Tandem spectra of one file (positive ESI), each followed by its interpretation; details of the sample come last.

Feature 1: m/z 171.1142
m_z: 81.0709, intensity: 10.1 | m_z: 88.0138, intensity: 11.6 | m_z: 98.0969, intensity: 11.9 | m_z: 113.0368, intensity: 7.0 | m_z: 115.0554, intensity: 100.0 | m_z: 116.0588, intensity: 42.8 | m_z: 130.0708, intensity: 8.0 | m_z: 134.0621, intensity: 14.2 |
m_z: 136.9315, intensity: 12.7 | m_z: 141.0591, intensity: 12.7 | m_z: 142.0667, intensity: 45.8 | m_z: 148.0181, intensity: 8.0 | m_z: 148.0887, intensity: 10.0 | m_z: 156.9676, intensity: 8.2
Best ion formula, uncertain: C8H15N2O2+. Some main peaks are unassigned, so the spectrum may be mixed. Retention time: 2.1 min.

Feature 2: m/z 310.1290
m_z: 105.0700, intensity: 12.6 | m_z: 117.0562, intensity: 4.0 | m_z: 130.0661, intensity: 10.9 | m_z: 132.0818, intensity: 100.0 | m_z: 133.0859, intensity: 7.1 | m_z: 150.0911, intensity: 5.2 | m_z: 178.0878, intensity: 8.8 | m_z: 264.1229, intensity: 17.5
Composition C15H20NO6+; not identified further. A better scan would help confirm this. Retention time: 2.5 min.

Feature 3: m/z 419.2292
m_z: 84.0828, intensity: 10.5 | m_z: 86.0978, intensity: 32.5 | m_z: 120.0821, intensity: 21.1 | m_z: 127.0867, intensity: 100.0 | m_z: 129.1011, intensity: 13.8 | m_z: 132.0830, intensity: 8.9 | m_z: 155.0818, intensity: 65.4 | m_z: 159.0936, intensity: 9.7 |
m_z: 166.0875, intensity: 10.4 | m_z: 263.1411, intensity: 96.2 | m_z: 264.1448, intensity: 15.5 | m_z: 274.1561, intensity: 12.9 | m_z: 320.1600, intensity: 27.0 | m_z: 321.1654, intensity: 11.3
Composition C21H31N4O5+; not identified further. A better scan would help confirm this. Retention time: 2.6 min.

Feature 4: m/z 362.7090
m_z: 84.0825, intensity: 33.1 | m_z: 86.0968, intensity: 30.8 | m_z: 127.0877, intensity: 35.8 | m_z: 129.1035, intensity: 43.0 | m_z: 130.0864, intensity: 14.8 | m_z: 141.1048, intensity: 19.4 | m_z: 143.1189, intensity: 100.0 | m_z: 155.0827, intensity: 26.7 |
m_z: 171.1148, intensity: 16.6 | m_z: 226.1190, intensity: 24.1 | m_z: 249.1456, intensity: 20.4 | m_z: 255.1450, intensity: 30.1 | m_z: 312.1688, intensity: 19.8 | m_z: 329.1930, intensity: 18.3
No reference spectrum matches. Formula: undetermined. Small ions: 130.0864 C6H12NO2+, 86.0968 C5H12N+. Often a marker: 86.0968 (leucine or isoleucine immonium); isomers are possible. Retention time: 2.2 min.

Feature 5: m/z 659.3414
m_z: 86.0615, intensity: 5.4 | m_z: 86.0977, intensity: 7.6 | m_z: 116.0715, intensity: 6.4, ion: C5H10NO2+ | m_z: 171.0783, intensity: 11.6, ion: C10H9N3+• | m_z: 171.1137, intensity: 9.7, ion: C8H15N2O2+ | m_z: 173.0924, intensity: 5.9, ion: C7H13N2O3+ | m_z: 189.0856, intensity: 5.4 | m_z: 217.1334, intensity: 27.7, ion: C13H17N2O+ |
m_z: 244.1287, intensity: 5.4, ion: C10H18N3O4+ | m_z: 245.1148, intensity: 100.0, ion: C11H13N6O+ | m_z: 246.1167, intensity: 5.8 | m_z: 268.1667, intensity: 7.1 | m_z: 489.2375, intensity: 7.6, ion: C29H33N2O5+ | m_z: 490.2379, intensity: 5.6
Ion C32H47N6O9+, likely [M+H]+ of C32H46N6O9; structure open. A better scan would help confirm this. Confidence 0.83. Retention time: 2.6 min.
Possible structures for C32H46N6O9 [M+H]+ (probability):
- CC(N)C(=O)N1CCCC1C(=O)NC(Cc1ccccc1)C(=O)N1CCCC1C(=O)NC(CCC(=O)O)C(=O)NC(C(=O)O)C(C)C (in silico), p=19%
- not listed, p=81%

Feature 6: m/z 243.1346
m_z: 79.0436, intensity: 5.1 | m_z: 84.0452, intensity: 100.0, ion: C4H6NO+ | m_z: 86.0970, intensity: 88.3, ion: C5H12N+ | m_z: 87.0983, intensity: 6.9 | m_z: 98.0588, intensity: 4.8 | m_z: 98.0989, intensity: 7.3 | m_z: 103.0554, intensity: 9.6 | m_z: 106.0532, intensity: 12.8, ion: C6H6N2+• |
m_z: 107.0506, intensity: 5.6 | m_z: 129.0657, intensity: 6.1, ion: C5H9N2O2+ | m_z: 132.1040, intensity: 11.7 | m_z: 144.1003, intensity: 17.6 | m_z: 197.1310, intensity: 10.7 | m_z: 228.1378, intensity: 6.4
Ion C11H19N2O4+, likely [M+H]+ of C11H18N2O4; structure open. Likely class: Carboxylic acids and derivatives. A better scan would help confirm this. Confidence 0.70. Retention time: 2.5 min.
Possible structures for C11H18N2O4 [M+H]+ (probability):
- Pyroglutamylleucine, CC(C)CC(NC(=O)C1CCC(=O)N1)C(=O)O, p=13%
- not listed, p=87%

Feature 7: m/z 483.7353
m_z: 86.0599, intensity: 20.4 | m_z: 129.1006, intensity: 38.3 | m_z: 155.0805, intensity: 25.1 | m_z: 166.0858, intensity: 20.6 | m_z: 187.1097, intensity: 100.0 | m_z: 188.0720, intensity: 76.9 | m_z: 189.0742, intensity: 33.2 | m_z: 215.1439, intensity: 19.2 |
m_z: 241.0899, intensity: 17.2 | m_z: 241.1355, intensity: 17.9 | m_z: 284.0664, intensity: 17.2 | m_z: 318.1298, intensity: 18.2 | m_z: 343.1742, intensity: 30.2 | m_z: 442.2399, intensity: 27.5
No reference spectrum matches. Formula: undetermined. Small ions: 86.0599 C4H8NO+. Retention time: 2.2 min.

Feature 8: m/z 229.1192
m_z: 84.0450, intensity: 45.6, ion: C4H6NO+ | m_z: 84.0821, intensity: 5.8 | m_z: 86.0970, intensity: 100.0, ion: C5H12N+ | m_z: 87.1019, intensity: 13.6 | m_z: 116.0711, intensity: 66.9, ion: C5H10NO2+ | m_z: 117.0722, intensity: 13.5 | m_z: 130.0549, intensity: 6.0 | m_z: 130.0984, intensity: 7.6 |
m_z: 131.0502, intensity: 5.8 | m_z: 133.0737, intensity: 7.6 | m_z: 155.1190, intensity: 15.1 | m_z: 162.0704, intensity: 5.9 | m_z: 183.1116, intensity: 46.1 | m_z: 191.0711, intensity: 6.2
Best ion formula, uncertain: C10H17N2O4+. Likely class: Carboxylic acids and derivatives. Confidence 0.58. Retention time: 2.1 min.

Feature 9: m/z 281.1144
m_z: 84.0808, intensity: 32.8, ion: C5H10N+ | m_z: 110.0704, intensity: 11.9 | m_z: 120.0815, intensity: 100.0, ion: C8H10N+ | m_z: 121.0836, intensity: 17.9 | m_z: 122.0757, intensity: 7.7 | m_z: 129.1032, intensity: 19.9, ion: C6H13N2O+ | m_z: 130.0676, intensity: 11.2 | m_z: 136.0752, intensity: 11.2, ion: C8H10NO+ |
m_z: 157.0664, intensity: 9.6 | m_z: 166.0855, intensity: 19.1, ion: C9H12NO2+ | m_z: 175.0894, intensity: 34.1 | m_z: 175.1230, intensity: 11.4, ion: C11H15N2+ | m_z: 200.0727, intensity: 19.5 | m_z: 234.1075, intensity: 8.5
Tentatively Asp-Phe, NC(CC(=O)O)C(=O)NC(Cc1ccccc1)C(=O)O or a related isomer (C13H16N2O5, [M+H]+). Likely class: Carboxylic acids and derivatives. Confidence 0.58. Retention time: 2.2 min.
Possible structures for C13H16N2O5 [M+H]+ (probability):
- Asp-Phe, NC(CC(=O)O)C(=O)NC(Cc1ccccc1)C(=O)O, p=58%
- H-phe-asp-oh, NC(Cc1ccccc1)C(=O)NC(CC(=O)O)C(=O)O, p=17%
- not listed, p=25%

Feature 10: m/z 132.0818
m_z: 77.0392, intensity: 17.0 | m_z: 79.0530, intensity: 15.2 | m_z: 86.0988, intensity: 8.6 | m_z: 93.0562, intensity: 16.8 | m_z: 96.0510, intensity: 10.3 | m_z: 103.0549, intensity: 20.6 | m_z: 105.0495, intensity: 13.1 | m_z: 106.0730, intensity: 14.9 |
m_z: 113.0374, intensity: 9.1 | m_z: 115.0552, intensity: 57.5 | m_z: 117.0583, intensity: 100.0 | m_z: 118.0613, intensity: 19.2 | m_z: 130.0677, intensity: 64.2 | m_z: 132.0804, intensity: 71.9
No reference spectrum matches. Formula: undetermined. Losses from the precursor: NH3 to 115.0552. Small ions: 103.0549 C8H7+, 77.0392 C6H5+. Retention time: 2.1 min.

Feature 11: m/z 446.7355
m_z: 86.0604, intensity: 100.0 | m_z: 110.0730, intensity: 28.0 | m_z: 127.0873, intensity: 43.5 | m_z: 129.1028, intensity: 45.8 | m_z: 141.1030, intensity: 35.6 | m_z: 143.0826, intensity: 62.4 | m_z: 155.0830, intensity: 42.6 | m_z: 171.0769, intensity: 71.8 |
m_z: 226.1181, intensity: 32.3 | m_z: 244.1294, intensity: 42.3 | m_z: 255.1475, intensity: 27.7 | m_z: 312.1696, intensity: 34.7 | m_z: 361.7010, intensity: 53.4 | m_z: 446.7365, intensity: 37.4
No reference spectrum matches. Formula: undetermined. Small ions: 141.1030 C7H13N2O+, 129.1028 C6H13N2O+, 127.0873 C6H11N2O+, 86.0604 C4H8NO+. Retention time: 2.3 min.

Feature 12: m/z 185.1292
m_z: 84.0820, intensity: 12.0 | m_z: 86.0972, intensity: 100.0, ion: C5H12N+ loss of C4H5NO2 | m_z: 97.9693, intensity: 5.9 | m_z: 112.1128, intensity: 34.1, ion: C7H14N+ loss of C2H3NO2 | m_z: 113.0354, intensity: 10.0, ion: C4H5N2O2+ loss of C5H12 | m_z: 113.1119, intensity: 6.5 | m_z: 114.0931, intensity: 16.0 | m_z: 116.9701, intensity: 5.5 |
m_z: 118.0684, intensity: 7.0 | m_z: 125.9631, intensity: 5.9 | m_z: 140.1086, intensity: 11.7 | m_z: 146.0626, intensity: 7.4 | m_z: 157.1340, intensity: 8.0, ion: C8H17N2O+ loss of CO | m_z: 185.1311, intensity: 13.5
Best ion formula, uncertain: C9H17N2O2+. Likely class: Carboxylic acids and derivatives. Confidence 0.86. Retention time: 2.5 min.

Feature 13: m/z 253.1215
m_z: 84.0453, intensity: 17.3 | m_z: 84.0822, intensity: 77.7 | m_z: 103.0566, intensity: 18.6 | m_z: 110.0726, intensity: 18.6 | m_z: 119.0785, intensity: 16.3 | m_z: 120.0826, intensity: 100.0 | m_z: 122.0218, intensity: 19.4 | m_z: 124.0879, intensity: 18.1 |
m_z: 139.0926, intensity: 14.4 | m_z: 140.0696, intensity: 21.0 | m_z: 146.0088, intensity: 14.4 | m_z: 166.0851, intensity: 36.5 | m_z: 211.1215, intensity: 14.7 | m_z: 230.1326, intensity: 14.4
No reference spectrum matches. Formula: undetermined. Retention time: 2.2 min.

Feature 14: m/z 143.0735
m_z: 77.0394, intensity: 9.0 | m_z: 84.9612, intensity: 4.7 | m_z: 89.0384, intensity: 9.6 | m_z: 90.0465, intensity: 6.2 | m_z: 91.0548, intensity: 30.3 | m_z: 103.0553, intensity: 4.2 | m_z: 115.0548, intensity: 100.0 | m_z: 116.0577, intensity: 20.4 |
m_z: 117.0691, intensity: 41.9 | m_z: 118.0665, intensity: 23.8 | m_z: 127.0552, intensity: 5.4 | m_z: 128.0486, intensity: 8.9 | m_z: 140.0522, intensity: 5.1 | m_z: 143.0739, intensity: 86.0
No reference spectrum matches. Formula: undetermined. Small ions: 128.0486 C9H6N+, 127.0552 C10H7+, 115.0548 C9H7+, 89.0384 C7H5+, 77.0394 C6H5+. Retention time: 2.1 min.

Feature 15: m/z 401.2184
m_z: 84.0811, intensity: 27.9, ion: C5H10N+ | m_z: 86.0968, intensity: 55.9, ion: C5H12N+ | m_z: 116.0714, intensity: 42.7, ion: C5H10NO2+ | m_z: 120.0811, intensity: 28.6, ion: C8H10N+ | m_z: 127.0867, intensity: 66.7, ion: C6H11N2O+ | m_z: 129.1034, intensity: 29.9 | m_z: 130.0649, intensity: 35.5, ion: C9H8N+ | m_z: 144.0822, intensity: 33.6 |
m_z: 155.0820, intensity: 36.8, ion: C7H11N2O2+ | m_z: 159.0933, intensity: 87.4 | m_z: 187.0867, intensity: 67.0, ion: C11H11N2O+ | m_z: 213.1397, intensity: 45.2, ion: C14H17N2+ | m_z: 229.1538, intensity: 42.8, ion: C11H21N2O3+ | m_z: 258.1599, intensity: 100.0, ion: C15H20N3O+
Tentatively CC(C)C(NC(=O)C(N)Cc1c[nH]c2ccccc12)C(=O)N1CCCC1C(=O)O or a related isomer (C21H28N4O4, [M+H]+). Likely class: Carboxylic acids and derivatives. Confidence 0.51. Retention time: 2.6 min.
Possible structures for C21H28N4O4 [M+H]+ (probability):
- CC(C)C(NC(=O)C(N)Cc1c[nH]c2ccccc12)C(=O)N1CCCC1C(=O)O, p=31%
- not listed, p=69%

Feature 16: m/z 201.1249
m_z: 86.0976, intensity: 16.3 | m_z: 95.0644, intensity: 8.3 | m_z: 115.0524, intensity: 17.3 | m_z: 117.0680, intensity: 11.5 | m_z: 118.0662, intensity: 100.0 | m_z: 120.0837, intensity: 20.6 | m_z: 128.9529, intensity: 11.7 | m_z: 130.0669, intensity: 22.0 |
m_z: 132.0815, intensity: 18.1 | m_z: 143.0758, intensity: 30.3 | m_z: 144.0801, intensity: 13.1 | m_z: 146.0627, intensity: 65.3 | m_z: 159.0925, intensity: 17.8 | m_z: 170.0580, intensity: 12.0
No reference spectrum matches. Formula: undetermined. Small ions: 132.0815 C9H10N+. Retention time: 2.1 min.

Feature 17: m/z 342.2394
m_z: 84.0458, intensity: 12.2 | m_z: 86.0972, intensity: 100.0, ion: C5H12N+ | m_z: 112.0859, intensity: 12.1, ion: C5H10N3+ | m_z: 120.0822, intensity: 17.3 | m_z: 137.0598, intensity: 16.0, ion: C8H9O2+ | m_z: 157.1087, intensity: 11.7 | m_z: 169.1102, intensity: 16.4 | m_z: 181.0978, intensity: 13.2, ion: C9H13N2O2+ |
m_z: 183.1499, intensity: 82.7, ion: C10H19N2O+ | m_z: 186.1346, intensity: 13.8 | m_z: 197.1005, intensity: 18.0 | m_z: 214.1294, intensity: 40.9 | m_z: 229.1556, intensity: 65.9, ion: C11H21N2O3+ | m_z: 230.1577, intensity: 19.0
Ion C17H32N3O4+, likely [M+H]+ of C17H31N3O4; structure open. Likely class: Carboxylic acids and derivatives. Confidence 0.80. Retention time: 2.6 min.
Possible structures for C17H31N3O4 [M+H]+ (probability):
- Pro-Ile-Ile, CCC(C)C(NC(=O)C(NC(=O)C1CCCN1)C(C)CC)C(=O)O, p=16%
- diprotin A, CCC(C)C(N)C(=O)N1CCCC1C(=O)NC(C(=O)O)C(C)CC, p=13%
- Leu-Pro-Ile, CCC(C)C(NC(=O)C1CCCN1C(=O)C(N)CC(C)C)C(=O)O, p=7%
- Ile-Pro-Leu, CCC(C)C(N)C(=O)N1CCCC1C(=O)NC(CC(C)C)C(=O)O, p=4%
- not listed, p=60%

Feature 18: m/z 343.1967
m_z: 84.0459, intensity: 7.9 | m_z: 86.0972, intensity: 17.4, ion: C5H12N+ | m_z: 114.1015, intensity: 7.7 | m_z: 127.0867, intensity: 100.0, ion: C6H11N2O+ | m_z: 128.0729, intensity: 9.1 | m_z: 138.0686, intensity: 9.3 | m_z: 155.0827, intensity: 61.3 | m_z: 183.1506, intensity: 20.6 |
m_z: 199.0734, intensity: 7.7 | m_z: 206.0919, intensity: 10.9 | m_z: 228.1360, intensity: 9.1 | m_z: 237.0916, intensity: 10.8 | m_z: 280.1794, intensity: 9.6 | m_z: 286.1747, intensity: 10.5, ion: C13H24N3O4+ loss of C2H3NO
Best ion formula, uncertain: C15H27N4O5+. A better scan would help confirm this. Confidence 0.72. Retention time: 2.1 min.

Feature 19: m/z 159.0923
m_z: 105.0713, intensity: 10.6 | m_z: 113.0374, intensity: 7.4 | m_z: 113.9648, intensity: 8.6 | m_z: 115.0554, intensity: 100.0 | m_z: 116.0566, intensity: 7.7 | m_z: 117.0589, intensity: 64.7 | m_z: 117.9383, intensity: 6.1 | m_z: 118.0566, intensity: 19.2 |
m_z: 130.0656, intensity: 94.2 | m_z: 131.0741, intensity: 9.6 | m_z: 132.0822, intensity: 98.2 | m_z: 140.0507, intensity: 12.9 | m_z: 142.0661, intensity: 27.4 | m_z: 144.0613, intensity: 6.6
Composition C10H11N2+; not identified further. A better scan would help confirm this. Retention time: 2.1 min.

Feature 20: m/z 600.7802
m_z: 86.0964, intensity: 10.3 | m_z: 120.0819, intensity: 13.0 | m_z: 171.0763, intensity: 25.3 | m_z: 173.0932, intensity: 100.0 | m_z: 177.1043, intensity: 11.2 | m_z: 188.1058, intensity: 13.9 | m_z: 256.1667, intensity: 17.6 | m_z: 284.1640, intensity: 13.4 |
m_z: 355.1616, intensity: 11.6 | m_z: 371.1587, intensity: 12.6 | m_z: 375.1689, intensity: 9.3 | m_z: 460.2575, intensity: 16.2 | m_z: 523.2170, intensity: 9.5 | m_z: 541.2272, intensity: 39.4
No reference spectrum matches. Formula: undetermined. Small ions: 171.0763 C7H11N2O3+, 86.0964 C5H12N+. Retention time: 2.5 min.

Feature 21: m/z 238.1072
m_z: 84.0806, intensity: 10.9, ion: C5H10N+ | m_z: 91.0549, intensity: 5.2, ion: C7H7+ | m_z: 105.0713, intensity: 16.5 | m_z: 110.0703, intensity: 11.3 | m_z: 117.0592, intensity: 12.2 | m_z: 119.0747, intensity: 9.5 | m_z: 120.0805, intensity: 18.4, ion: C8H10N+ | m_z: 121.0862, intensity: 9.0 |
m_z: 130.0656, intensity: 17.3, ion: C9H8N+ | m_z: 131.0509, intensity: 6.1 | m_z: 132.0815, intensity: 100.0, ion: C9H10N+ | m_z: 135.0800, intensity: 5.1, ion: C9H11O+ | m_z: 192.1037, intensity: 35.7 | m_z: 195.0229, intensity: 8.8
Tentatively 2-[(2-methoxyacetyl)amino]-3-phenylpropanoic acid, COCC(=O)NC(Cc1ccccc1)C(=O)O or a related isomer (C12H15NO4, [M+H]+). Likely class: Carboxylic acids and derivatives. Confidence 0.51. Retention time: 2.2 min.
Possible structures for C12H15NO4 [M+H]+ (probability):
- 2-[(2-methoxyacetyl)amino]-3-phenylpropanoic acid, COCC(=O)NC(Cc1ccccc1)C(=O)O, p=34%
- N-lactoyl-phenylalanine, CC(O)C(=O)NC(Cc1ccccc1)C(=O)O, p=5%
- not listed, p=61%

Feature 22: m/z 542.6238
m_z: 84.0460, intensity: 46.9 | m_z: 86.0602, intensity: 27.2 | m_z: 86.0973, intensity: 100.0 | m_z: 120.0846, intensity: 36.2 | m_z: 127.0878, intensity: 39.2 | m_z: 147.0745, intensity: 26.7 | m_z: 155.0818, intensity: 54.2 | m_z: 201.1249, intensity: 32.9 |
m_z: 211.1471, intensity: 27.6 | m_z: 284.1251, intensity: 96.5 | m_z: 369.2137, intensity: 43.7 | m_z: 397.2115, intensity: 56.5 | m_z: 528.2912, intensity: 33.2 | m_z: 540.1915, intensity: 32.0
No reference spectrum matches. Formula: undetermined. Small ions: 86.0973 C5H12N+, 86.0602 C4H8NO+. Often a marker: 86.0973 (leucine or isoleucine immonium); isomers are possible. Retention time: 2.6 min.

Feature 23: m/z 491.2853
m_z: 86.0970, intensity: 24.6, ion: C5H12N+ | m_z: 120.0817, intensity: 12.6, ion: C8H10N+ | m_z: 127.0869, intensity: 25.8, ion: C6H11N2O+ | m_z: 129.1031, intensity: 11.8, ion: C6H13N2O+ | m_z: 136.0757, intensity: 46.9, ion: C8H10NO+ | m_z: 143.1197, intensity: 11.9 | m_z: 155.0800, intensity: 15.0 | m_z: 166.0886, intensity: 11.6 |
m_z: 182.0839, intensity: 9.8 | m_z: 229.1551, intensity: 100.0, ion: C11H21N2O3+ | m_z: 230.1585, intensity: 18.2 | m_z: 235.1432, intensity: 14.8, ion: C13H19N2O2+ | m_z: 263.1365, intensity: 29.5 | m_z: 320.1585, intensity: 11.9, ion: C16H22N3O4+
Best ion formula, uncertain: C25H39N4O6+. Confidence 0.65. Retention time: 2.6 min.
Possible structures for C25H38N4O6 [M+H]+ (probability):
- tyrosyl-l-valyl-l-prolyl-l-leucine, CC(C)CC(NC(=O)C1CCCN1C(=O)C(NC(=O)C(N)Cc1ccc(O)cc1)C(C)C)C(=O)O, p=23%
- CCC(C)C(NC(=O)C1CCCN1C(=O)C(NC(=O)C(N)Cc1ccc(O)cc1)C(C)C)C(=O)O (in silico), p=3%
- not listed, p=74%

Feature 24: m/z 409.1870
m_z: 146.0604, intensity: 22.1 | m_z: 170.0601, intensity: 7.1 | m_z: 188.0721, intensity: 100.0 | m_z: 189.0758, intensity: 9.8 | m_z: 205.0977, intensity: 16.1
Composition C22H25N4O4+; not identified further. Retention time: 2.1 min.

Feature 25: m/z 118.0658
m_z: 77.0410, intensity: 17.1 | m_z: 81.0361, intensity: 5.7 | m_z: 88.8732, intensity: 5.6 | m_z: 89.0404, intensity: 34.8 | m_z: 90.0450, intensity: 17.7 | m_z: 90.9286, intensity: 7.6 | m_z: 91.0547, intensity: 100.0, ion: C7H7+ loss of HCN | m_z: 95.0578, intensity: 6.5 |
m_z: 103.0540, intensity: 11.5 | m_z: 115.0562, intensity: 17.1 | m_z: 118.0657, intensity: 77.6, ion: C8H8N+ (precursor)
Composition C8H8N+; not identified further. A better scan would help confirm this. Confidence 0.97. Retention time: 2.1 min.

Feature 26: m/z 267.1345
m_z: 98.0611, intensity: 9.2 | m_z: 115.0526, intensity: 6.8 | m_z: 120.0815, intensity: 100.0, ion: C8H10N+ | m_z: 131.0502, intensity: 7.6 | m_z: 138.1303, intensity: 14.1 | m_z: 146.0620, intensity: 25.4 | m_z: 149.0587, intensity: 7.7, ion: C9H9O2+ | m_z: 156.0781, intensity: 8.0 |
m_z: 159.0946, intensity: 9.4 | m_z: 166.0868, intensity: 66.9, ion: C9H12NO2+ | m_z: 183.1500, intensity: 11.6, ion: C10H19N2O+ loss of C3O3 | m_z: 188.0718, intensity: 19.3 | m_z: 211.1446, intensity: 25.3, ion: C11H19N2O2+ loss of C2O2 | m_z: 224.0862, intensity: 7.9
Best ion formula, uncertain: C13H19N2O4+. Likely class: Carboxylic acids and derivatives. Confidence 0.54. Retention time: 2.1 min.
Possible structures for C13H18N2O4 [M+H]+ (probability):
- H-Thr-Phe-OH, CC(O)C(N)C(=O)NC(Cc1ccccc1)C(=O)O, p=14%
- not listed, p=86%

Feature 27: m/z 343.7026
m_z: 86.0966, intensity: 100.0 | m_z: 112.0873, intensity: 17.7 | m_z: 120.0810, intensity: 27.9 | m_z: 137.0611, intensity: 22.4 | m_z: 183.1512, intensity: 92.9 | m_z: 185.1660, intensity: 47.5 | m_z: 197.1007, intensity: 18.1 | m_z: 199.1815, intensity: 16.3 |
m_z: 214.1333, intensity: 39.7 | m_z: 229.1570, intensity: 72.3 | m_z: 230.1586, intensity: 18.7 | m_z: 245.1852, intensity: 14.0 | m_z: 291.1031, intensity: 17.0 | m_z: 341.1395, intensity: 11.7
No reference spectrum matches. Formula: undetermined. Small ions: 120.0810 C8H10N+, 86.0966 C5H12N+. Often a marker: 120.0810 (phenylalanine immonium), 86.0966 (leucine or isoleucine immonium); isomers are possible. Retention time: 2.6 min.

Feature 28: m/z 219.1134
m_z: 91.0557, intensity: 5.9 | m_z: 93.0711, intensity: 5.9 | m_z: 103.0558, intensity: 18.8 | m_z: 113.0347, intensity: 6.0, ion: C4H5N2O2+ | m_z: 120.0815, intensity: 100.0, ion: C8H10N+ loss of C4H5NO2 | m_z: 128.0598, intensity: 8.5 | m_z: 129.0719, intensity: 6.0 | m_z: 146.0957, intensity: 16.4, ion: C10H12N+ loss of C2H3NO2
Ion C12H15N2O2+, likely [M+H]+ of C12H14N2O2; structure open. Likely class: Carboxylic acids and derivatives. A better scan would help confirm this. Confidence 0.92. Retention time: 2.6 min.
Possible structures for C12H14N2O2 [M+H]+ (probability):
- Cyclo(L-Phe-Ala), CC1NC(=O)C(Cc2ccccc2)NC1=O, p=23%
- not listed, p=77%

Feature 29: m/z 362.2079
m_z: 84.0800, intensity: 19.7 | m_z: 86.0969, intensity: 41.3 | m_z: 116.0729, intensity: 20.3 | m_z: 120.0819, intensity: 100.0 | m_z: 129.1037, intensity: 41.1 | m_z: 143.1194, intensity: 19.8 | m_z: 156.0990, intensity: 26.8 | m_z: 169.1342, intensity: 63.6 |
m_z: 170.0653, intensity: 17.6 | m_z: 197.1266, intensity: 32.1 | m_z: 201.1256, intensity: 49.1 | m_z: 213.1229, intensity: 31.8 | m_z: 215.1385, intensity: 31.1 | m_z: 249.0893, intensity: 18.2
Ion C19H28N3O4+, likely [M+H]+ of C19H27N3O4; structure open. Retention time: 2.6 min.

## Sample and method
Source given for the study: multiple bacteria species
Instrument: maXis
Study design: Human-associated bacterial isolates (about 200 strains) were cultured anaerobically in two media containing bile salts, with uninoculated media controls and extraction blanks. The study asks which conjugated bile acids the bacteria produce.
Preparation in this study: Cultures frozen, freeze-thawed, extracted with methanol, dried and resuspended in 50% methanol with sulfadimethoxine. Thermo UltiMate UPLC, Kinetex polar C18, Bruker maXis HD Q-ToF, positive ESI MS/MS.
Sample: strain: Clostridium sp. KLE 1755; extract: methanol; method: polar C18 reverse phase, positive ESI, maXis Q-ToF; time: 72 h anaerobic incubation; material: bacterial culture; medium: fecal culture medium with bile salts
Data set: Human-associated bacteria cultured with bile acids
Tags: bacteria, cultures, bile acids, anaerobes, LC-MS/MS, metabolomics
Repository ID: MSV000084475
